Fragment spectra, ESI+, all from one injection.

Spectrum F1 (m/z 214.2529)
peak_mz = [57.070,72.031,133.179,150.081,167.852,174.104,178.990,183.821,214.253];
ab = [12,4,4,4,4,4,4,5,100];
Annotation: Best ion formula, uncertain: C14H32N+. RT = 17.8 min

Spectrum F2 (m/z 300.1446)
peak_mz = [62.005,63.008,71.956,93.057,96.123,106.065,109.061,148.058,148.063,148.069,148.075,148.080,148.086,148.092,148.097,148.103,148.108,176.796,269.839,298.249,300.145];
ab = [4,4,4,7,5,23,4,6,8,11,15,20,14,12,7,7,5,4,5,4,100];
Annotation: Low-mass fragments fit 148.108 C5H14N3O2+, 106.065 C7H8N+. No formula scored well. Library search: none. RT = 17.8 min

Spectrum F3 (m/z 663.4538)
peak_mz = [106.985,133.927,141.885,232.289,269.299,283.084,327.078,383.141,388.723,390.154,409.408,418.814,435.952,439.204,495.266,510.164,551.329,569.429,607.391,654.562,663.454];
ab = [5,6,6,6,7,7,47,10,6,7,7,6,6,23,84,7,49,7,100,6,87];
label = ["","","","","","","C18H16O4P+","C22H24O4P+","","","","","","C26H32O4P+","C30H40O4P+ (C12H24 lost)","","C34H48O4P+ (C8H16 lost)","","C38H56O4P+ (C4H8 lost)","","precursor"]
Annotation: [M+H]+ of C42H63O4P, probably Tris(2,4-di-tert-butylphenyl)phosphate, CC(C)(C)c1ccc(OP(=O)(Oc2ccc(C(C)(C)C)cc2C(C)(C)C)Oc2ccc(C(C)(C)C)cc2C(C)(C)C)c(C(C)(C)C)c1. RT = 17.8 min.
Ranked candidates for C42H63O4P [M+H]+: Tris(2,4-di-tert-butylphenyl)phosphate, CC(C)(C)c1ccc(OP(=O)(Oc2ccc(C(C)(C)C)cc2C(C)(C)C)Oc2ccc(C(C)(C)C)cc2C(C)(C)C)c(C(C)(C)C)c1, p=75%; tris(3,5-ditert-butylphenyl) phosphate, CC(C)(C)c1cc(OP(=O)(Oc2cc(C(C)(C)C)cc(C(C)(C)C)c2)Oc2cc(C(C)(C)C)cc(C(C)(C)C)c2)cc(C(C)(C)C)c1, p=4%; something else, p=21%

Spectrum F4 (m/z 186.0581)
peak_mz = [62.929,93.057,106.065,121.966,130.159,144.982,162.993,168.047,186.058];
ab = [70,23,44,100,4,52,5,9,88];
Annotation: Reads as metal adduct ion. RT = 17.8 min

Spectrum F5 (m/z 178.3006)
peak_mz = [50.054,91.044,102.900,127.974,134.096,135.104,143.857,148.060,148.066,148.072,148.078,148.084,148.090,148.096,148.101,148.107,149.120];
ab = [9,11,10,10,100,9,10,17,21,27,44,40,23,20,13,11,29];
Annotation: No formula scored well. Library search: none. RT = 17.8 min

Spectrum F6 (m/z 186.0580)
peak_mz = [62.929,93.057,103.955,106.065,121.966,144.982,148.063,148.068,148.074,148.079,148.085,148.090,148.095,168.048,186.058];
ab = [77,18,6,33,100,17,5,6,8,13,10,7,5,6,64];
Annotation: Reads as metal adduct ion. RT = 17.9 min

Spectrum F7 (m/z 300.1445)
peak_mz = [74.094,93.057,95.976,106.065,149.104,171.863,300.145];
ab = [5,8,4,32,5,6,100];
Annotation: Low-mass fragments fit 106.065 C7H8N+. Candidate ion formulas, none certain: C14H22NO6+ 0.24. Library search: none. RT = 17.9 min

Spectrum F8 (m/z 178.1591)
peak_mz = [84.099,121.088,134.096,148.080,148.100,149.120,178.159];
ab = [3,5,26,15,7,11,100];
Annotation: Likely formula C12H19N ([M+H]+, ion C12H20N+). RT = 17.9 min

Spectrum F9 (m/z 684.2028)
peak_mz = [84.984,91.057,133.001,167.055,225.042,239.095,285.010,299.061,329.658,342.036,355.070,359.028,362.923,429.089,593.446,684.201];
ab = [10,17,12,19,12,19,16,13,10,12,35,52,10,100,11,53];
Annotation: Reads as siloxane background ion. A better scan would help confirm this. RT = 17.9 min

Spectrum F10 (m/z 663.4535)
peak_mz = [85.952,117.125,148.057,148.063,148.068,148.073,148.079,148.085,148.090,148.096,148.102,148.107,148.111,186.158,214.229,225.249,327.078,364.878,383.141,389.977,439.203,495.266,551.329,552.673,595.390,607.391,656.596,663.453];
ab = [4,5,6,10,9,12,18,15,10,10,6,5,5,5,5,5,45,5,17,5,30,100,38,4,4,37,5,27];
label = ["","","","","","","","","","","","","","","","","C18H16O4P+","","C22H24O4P+","","C26H32O4P+","C30H40O4P+ (C12H24 lost)","C34H48O4P+ (C8H16 lost)","","C37H56O4P+ (C5H8 lost)","C38H56O4P+ (C4H8 lost)","","precursor"]
Annotation: Tentatively Tris(2,4-di-tert-butylphenyl)phosphate, CC(C)(C)c1ccc(OP(=O)(Oc2ccc(C(C)(C)C)cc2C(C)(C)C)Oc2ccc(C(C)(C)C)cc2C(C)(C)C)c(C(C)(C)C)c1 or a related isomer (C42H63O4P, [M+H]+). Likely class: Organic phosphoric acids and derivatives. RT = 17.9 min.
Ranked candidates for C42H63O4P [M+H]+: Tris(2,4-di-tert-butylphenyl)phosphate, CC(C)(C)c1ccc(OP(=O)(Oc2ccc(C(C)(C)C)cc2C(C)(C)C)Oc2ccc(C(C)(C)C)cc2C(C)(C)C)c(C(C)(C)C)c1, p=29%; tris(3,5-ditert-butylphenyl) phosphate, CC(C)(C)c1cc(OP(=O)(Oc2cc(C(C)(C)C)cc(C(C)(C)C)c2)Oc2cc(C(C)(C)C)cc(C(C)(C)C)c2)cc(C(C)(C)C)c1, p=8%; tris(2,5-ditert-butylphenyl) phosphate, CC(C)(C)c1ccc(C(C)(C)C)c(OP(=O)(Oc2cc(C(C)(C)C)ccc2C(C)(C)C)Oc2cc(C(C)(C)C)ccc2C(C)(C)C)c1, p=6%; tris[2-(2,4,4-trimethylpentan-2-yl)phenyl] phosphate, CC(C)(C)CC(C)(C)c1ccccc1OP(=O)(Oc1ccccc1C(C)(C)CC(C)(C)C)Oc1ccccc1C(C)(C)CC(C)(C)C, p=4%; something else, p=53%

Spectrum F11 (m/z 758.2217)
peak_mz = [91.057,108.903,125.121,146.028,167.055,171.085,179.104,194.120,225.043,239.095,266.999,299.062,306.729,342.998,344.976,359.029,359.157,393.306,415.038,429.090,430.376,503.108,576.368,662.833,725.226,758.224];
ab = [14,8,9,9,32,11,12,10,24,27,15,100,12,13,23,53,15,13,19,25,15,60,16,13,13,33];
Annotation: Reads as siloxane background ion. A better scan would help confirm this. RT = 17.9 min

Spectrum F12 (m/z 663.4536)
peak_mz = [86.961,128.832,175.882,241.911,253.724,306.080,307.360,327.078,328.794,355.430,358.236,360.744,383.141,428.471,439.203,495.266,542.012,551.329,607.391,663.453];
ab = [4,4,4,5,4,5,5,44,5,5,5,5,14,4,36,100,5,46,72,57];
label = ["","","","","","","","C18H16O4P+","","","","","C22H24O4P+","","C26H32O4P+","C30H40O4P+ (C12H24 lost)","","C34H48O4P+ (C8H16 lost)","C38H56O4P+ (C4H8 lost)","precursor"]
Annotation: [M+H]+ of C42H63O4P, probably Tris(2,4-di-tert-butylphenyl)phosphate, CC(C)(C)c1ccc(OP(=O)(Oc2ccc(C(C)(C)C)cc2C(C)(C)C)Oc2ccc(C(C)(C)C)cc2C(C)(C)C)c(C(C)(C)C)c1. Likely class: Organic phosphoric acids and derivatives. RT = 17.9 min.
Ranked candidates for C42H63O4P [M+H]+: Tris(2,4-di-tert-butylphenyl)phosphate, CC(C)(C)c1ccc(OP(=O)(Oc2ccc(C(C)(C)C)cc2C(C)(C)C)Oc2ccc(C(C)(C)C)cc2C(C)(C)C)c(C(C)(C)C)c1, p=76%; tris(3,5-ditert-butylphenyl) phosphate, CC(C)(C)c1cc(OP(=O)(Oc2cc(C(C)(C)C)cc(C(C)(C)C)c2)Oc2cc(C(C)(C)C)cc(C(C)(C)C)c2)cc(C(C)(C)C)c1, p=4%; something else, p=20%

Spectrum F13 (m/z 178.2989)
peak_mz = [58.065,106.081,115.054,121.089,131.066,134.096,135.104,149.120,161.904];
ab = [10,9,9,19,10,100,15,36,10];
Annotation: No formula scored well. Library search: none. RT = 18.0 min

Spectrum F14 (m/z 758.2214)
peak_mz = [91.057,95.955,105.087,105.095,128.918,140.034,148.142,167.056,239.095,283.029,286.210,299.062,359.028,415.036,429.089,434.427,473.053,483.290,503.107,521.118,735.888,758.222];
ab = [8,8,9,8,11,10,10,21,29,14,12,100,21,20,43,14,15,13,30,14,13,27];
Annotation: Reads as siloxane background ion. A better scan would help confirm this. RT = 18.0 min

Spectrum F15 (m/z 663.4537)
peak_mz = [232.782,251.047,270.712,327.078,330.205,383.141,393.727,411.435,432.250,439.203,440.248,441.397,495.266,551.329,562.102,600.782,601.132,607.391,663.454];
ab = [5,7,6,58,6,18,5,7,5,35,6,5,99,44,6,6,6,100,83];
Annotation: Losses from the precursor: C4H8 to 607.391. Candidate ion formulas, none certain: C42H64O4P+ 0.60. Top candidate: [M+H]+ of C42H63O4P. Under C42H64O4P+: peaks explained: 607.391 C38H56O4P+, 551.329 C34H48O4P+, 495.266 C30H40O4P+, 439.203 C26H32O4P+, 383.141 C22H24O4P+, 327.078 C18H16O4P+, 251.047 C12H12O4P+. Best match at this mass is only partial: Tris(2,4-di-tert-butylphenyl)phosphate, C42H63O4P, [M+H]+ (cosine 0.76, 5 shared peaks). RT = 18.0 min

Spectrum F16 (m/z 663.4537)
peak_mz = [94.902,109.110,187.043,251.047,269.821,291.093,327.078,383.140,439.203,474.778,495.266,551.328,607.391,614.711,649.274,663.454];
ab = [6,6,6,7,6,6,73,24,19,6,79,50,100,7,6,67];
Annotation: Losses from the precursor: C4H8 to 607.391. Candidate ion formulas, none certain: C42H64O4P+ 0.65. Top candidate: [M+H]+ of C42H63O4P. Under C42H64O4P+: assigned ions: 607.391 C38H56O4P+, 551.328 C34H48O4P+, 495.266 C30H40O4P+, 439.203 C26H32O4P+, 383.140 C22H24O4P+, 327.078 C18H16O4P+, 251.047 C12H12O4P+. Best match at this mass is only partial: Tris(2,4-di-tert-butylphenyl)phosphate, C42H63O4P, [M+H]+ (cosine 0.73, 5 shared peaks). RT = 18.0 min

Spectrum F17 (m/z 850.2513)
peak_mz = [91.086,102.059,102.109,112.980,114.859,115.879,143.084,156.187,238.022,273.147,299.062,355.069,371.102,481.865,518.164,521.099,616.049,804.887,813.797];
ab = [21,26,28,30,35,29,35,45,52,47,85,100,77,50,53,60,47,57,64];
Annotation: Reads as siloxane background ion. A better scan would help confirm this. RT = 18.0 min

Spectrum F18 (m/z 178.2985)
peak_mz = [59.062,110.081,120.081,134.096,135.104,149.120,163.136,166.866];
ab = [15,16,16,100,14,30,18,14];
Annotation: No formula scored well. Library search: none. RT = 18.1 min

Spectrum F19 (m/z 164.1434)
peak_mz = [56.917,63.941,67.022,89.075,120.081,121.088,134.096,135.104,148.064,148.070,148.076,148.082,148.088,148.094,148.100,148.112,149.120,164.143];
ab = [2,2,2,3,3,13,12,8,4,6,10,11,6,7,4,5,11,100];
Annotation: Composition C11H18N+; not identified further. RT = 18.1 min

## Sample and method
Sample origin: Escherichia coli
Instrument: Orbitrap Fusion Lumos
Study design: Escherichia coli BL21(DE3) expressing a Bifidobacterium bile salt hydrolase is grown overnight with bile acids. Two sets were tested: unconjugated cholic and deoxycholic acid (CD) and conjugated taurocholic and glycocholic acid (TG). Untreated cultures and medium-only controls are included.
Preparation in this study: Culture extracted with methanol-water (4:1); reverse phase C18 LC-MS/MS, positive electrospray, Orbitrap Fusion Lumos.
Treatment: cholic acid and deoxycholic acid
Genotype: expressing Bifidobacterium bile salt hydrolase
Extract: methanol-water (4:1)
Bile acid set: unconjugated (CD)
Material: bacterial culture
Strain: BL21(DE3)
Method: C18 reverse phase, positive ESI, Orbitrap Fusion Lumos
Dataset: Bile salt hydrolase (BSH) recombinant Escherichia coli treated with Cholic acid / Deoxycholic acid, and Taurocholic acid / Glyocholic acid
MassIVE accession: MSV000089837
